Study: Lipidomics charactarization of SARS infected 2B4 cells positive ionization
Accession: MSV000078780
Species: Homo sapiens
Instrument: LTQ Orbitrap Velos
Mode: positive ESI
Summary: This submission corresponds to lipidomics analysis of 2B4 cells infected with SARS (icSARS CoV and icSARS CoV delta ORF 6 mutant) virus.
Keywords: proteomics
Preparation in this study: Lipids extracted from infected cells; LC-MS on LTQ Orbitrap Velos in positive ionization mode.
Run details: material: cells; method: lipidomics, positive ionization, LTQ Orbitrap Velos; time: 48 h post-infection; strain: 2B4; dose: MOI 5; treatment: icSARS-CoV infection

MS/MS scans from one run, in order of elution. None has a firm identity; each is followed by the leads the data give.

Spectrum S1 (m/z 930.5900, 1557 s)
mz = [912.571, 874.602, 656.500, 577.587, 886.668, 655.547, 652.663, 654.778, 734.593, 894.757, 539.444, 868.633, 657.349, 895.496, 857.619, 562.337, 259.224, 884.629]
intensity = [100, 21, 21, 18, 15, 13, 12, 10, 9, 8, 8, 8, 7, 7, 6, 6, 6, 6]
Best ion formula, uncertain: C49H87NO13P+. The selected precursor is its M+2 isotope peak.

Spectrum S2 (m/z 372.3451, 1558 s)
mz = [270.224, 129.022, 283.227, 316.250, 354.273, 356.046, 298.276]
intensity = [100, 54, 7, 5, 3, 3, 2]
Best ion formula, uncertain: C22H46NO3+. This scan alone may not settle the call.

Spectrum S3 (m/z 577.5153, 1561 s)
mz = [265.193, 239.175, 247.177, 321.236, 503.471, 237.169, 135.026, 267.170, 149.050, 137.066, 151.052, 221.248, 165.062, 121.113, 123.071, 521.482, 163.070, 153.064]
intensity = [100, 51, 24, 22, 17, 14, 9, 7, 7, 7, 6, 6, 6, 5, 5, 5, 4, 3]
The ion is C37H69O4+. This scan alone may not settle the call.

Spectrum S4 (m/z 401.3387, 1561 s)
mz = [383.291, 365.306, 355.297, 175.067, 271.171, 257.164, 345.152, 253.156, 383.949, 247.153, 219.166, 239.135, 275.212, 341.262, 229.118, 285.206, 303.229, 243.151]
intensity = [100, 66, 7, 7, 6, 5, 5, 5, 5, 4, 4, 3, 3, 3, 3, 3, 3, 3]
The ion is C27H45O2+. This scan alone may not settle the call. Some main peaks are unassigned, so the spectrum may be mixed.

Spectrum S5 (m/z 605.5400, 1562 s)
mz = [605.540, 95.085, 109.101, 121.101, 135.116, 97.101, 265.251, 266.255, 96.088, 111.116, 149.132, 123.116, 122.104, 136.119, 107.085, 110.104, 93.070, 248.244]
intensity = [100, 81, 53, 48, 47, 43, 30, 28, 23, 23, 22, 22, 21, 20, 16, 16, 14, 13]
Small ions: 149.132 C11H17+, 135.116 C10H15+, 123.116 C9H15+, 121.101 C9H13+, 111.116 C8H15+, 109.101 C8H13+, 107.085 C8H11+, 97.101 C7H13+, 95.085 C7H11+, 93.070 C7H9+.

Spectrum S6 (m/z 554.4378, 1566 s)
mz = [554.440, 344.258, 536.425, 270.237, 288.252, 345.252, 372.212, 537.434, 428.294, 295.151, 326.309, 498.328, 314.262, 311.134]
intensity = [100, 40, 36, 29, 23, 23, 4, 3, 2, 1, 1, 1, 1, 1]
Best ion formula, uncertain: C32H60NO6+. This scan alone may not settle the call.

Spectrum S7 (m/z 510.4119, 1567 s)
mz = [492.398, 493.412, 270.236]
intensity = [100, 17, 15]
The ion is C30H56NO5+. This scan alone may not settle the call.

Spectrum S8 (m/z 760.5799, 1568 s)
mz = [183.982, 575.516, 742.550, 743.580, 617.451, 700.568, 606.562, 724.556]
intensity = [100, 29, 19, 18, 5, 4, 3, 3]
Best ion formula, uncertain: C42H83NO8P+. Some main peaks are unassigned, so the spectrum may be mixed.

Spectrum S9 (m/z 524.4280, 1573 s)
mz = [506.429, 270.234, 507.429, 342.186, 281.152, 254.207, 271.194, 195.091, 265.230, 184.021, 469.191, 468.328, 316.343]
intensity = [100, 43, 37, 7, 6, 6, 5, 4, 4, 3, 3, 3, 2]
Best ion formula, uncertain: C31H58NO5+. This scan alone may not settle the call.

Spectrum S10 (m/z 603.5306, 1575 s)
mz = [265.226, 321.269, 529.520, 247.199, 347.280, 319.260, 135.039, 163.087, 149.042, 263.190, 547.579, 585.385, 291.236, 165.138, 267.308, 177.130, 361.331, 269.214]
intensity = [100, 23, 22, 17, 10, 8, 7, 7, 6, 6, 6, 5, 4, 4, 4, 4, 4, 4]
The ion is C39H71O4+. This scan alone may not settle the call.

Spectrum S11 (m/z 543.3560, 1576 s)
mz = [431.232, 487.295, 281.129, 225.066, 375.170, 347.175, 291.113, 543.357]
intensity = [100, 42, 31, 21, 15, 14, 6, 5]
Likely formula C33H51O4P ([M+H]+, ion C33H52O4P+).
Annotated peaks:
- 543.357 C33H52O4P+ (precursor)
- 487.295 C29H44O4P+ loss of C4H8
- 431.232 C25H36O4P+
- 375.170 C21H28O4P+
- 347.175 C20H28O3P+
- 291.113 C16H20O3P+
- 281.129 C15H22O3P+
- 225.066 C11H14O3P+

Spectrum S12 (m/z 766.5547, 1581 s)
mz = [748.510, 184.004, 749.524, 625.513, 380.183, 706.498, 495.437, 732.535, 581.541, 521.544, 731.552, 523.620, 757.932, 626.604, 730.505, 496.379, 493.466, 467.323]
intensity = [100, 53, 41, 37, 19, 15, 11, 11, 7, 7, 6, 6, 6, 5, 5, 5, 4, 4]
Best ion formula, uncertain: C40H81NO10P+. This scan alone may not settle the call.

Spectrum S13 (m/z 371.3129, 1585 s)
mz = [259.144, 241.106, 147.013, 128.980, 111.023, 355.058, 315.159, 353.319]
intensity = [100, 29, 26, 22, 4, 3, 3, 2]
The ion is C22H43O4+. This scan alone may not settle the call. Some main peaks are unassigned, so the spectrum may be mixed.

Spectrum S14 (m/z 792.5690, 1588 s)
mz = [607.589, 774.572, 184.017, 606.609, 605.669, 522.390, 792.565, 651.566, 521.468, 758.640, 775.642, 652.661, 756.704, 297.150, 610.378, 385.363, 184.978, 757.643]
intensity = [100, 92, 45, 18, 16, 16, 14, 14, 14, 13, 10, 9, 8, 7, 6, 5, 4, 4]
The ion is C42H83NO10P+. This scan alone may not settle the call.

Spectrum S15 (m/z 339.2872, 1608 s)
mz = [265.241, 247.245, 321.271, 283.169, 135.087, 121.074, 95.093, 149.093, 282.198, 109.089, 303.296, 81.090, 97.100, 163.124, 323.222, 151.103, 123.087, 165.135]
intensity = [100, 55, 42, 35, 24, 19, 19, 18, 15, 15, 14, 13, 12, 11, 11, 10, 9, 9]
The ion is C21H39O3+. This scan alone may not settle the call. Some main peaks are unassigned, so the spectrum may be mixed.

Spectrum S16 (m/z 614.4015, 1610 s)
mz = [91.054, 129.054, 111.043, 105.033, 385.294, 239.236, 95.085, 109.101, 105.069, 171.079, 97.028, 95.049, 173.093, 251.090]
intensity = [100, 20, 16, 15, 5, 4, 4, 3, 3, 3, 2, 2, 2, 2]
Likely formula C36H52O7 ([M+NH4]+, ion C36H56NO7+).
Annotated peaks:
- 385.294 C22H41O5+
- 239.236 C16H31O+
- 129.054 C6H9O3+
- 111.043 C6H7O2+
- 105.033 C7H5O+
- 95.085 C7H11+
- 91.054 C7H7+

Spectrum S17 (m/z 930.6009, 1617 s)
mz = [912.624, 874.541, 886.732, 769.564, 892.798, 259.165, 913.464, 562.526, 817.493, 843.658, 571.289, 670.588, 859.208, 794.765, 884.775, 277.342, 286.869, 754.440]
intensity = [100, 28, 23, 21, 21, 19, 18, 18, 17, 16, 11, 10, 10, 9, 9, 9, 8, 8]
Best ion formula, uncertain: C49H89NO13P+. This scan alone may not settle the call. Some main peaks are unassigned, so the spectrum may be mixed.

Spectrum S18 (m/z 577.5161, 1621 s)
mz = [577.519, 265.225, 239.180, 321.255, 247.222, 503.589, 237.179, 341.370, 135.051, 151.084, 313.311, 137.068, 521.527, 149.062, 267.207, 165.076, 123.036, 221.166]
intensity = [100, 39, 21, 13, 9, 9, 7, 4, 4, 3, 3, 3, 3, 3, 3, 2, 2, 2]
The ion is C37H69O4+. This scan alone may not settle the call.

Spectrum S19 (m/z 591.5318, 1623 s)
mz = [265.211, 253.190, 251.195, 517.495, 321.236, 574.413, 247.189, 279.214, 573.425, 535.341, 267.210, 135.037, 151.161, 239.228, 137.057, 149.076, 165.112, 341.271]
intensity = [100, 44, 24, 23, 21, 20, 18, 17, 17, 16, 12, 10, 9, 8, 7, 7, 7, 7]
Best ion formula, uncertain: C38H71O4+. This scan alone may not settle the call.

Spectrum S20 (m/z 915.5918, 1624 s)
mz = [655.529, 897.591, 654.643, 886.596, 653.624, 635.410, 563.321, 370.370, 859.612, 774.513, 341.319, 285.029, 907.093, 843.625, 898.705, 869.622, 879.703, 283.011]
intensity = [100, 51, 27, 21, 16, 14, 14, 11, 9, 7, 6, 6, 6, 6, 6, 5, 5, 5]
Probably PI 40:4, C49H87O13P, as [M+H]+. This scan alone may not settle the call.
Annotated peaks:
- 655.529 C42H71O5+
- 563.321 C31H47O9+
- 341.319 C25H41+
- 285.029 C15H10O4P+

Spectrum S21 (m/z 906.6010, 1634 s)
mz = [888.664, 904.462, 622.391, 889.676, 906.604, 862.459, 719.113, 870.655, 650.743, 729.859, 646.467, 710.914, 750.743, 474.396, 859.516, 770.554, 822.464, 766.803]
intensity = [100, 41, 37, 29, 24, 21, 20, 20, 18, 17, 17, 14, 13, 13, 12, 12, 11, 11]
Best ion formula, uncertain: C47H89NO13P+. Some main peaks are unassigned, so the spectrum may be mixed.

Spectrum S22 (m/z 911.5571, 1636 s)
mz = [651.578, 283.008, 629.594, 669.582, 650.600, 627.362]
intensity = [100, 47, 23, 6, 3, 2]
Probably PI 38:3, C47H85O13P, as [M+Na]+. This scan alone may not settle the call.
Annotated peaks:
- 283.008 C11H7O9+

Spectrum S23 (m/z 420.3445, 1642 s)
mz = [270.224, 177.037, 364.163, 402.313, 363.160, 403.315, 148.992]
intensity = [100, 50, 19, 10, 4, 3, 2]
Best ion formula, uncertain: C26H46NO3+. This scan alone may not settle the call. Some main peaks are unassigned, so the spectrum may be mixed.

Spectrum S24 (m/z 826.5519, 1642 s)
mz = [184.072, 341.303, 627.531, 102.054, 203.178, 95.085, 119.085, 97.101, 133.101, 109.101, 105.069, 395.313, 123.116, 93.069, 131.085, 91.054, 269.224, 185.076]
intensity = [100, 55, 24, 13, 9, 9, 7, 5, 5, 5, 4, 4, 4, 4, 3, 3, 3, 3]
Likely formula C45H80NO10P ([M+H]+, ion C45H81NO10P+). This scan alone may not settle the call.
Possible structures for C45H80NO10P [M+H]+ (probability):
- CCCCCC=CCC=CCC=CCC=CCCCC(=O)OC(COC(=O)CCCCCCCCCCCCCCCCC)COP(=O)(O)OCCNCC(=O)O: 0.20
- none of these: 0.80
Annotated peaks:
- 627.531 C41H71O4+
- 341.303 C21H41O3+
- 203.178 C15H23+
- 184.072 C5H15NO4P+
- 133.101 C10H13+
- 119.085 C9H11+
- 109.101 C8H13+
- 102.054 C4H8NO2+
- 97.101 C7H13+
- 95.085 C7H11+

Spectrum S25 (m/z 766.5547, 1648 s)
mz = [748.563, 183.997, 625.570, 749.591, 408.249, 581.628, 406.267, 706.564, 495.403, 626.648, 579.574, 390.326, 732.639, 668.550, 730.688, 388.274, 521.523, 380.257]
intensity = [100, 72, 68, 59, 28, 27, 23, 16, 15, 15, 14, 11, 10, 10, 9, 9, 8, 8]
Best ion formula, uncertain: C40H81NO10P+. This scan alone may not settle the call. Some main peaks are unassigned, so the spectrum may be mixed.
